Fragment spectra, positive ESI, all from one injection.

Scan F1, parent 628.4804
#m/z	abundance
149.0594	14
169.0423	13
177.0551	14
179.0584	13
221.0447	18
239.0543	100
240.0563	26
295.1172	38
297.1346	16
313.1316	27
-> No confident match or formula. tR 10.8 min.

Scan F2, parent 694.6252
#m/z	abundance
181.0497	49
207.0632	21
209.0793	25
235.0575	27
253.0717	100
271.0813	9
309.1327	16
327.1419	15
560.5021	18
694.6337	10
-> Unassigned. tR 12.8 min.

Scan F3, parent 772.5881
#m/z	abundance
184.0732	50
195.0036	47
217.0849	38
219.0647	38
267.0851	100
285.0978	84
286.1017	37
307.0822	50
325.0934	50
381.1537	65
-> Tentative composition C43H83NO8P+. This scan alone may not settle the call. tR 12.0 min.

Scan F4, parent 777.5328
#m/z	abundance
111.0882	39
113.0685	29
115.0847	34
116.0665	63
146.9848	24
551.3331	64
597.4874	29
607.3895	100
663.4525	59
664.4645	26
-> Unknown. tR 13.0 min.

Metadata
Study organism: Homo sapiens
MS platform: maXis
Preparation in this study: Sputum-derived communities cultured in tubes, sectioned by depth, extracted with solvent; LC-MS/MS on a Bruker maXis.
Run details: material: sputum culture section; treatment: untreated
Data set: 3D WinCF Tubes
Tags: cystic fibrosis
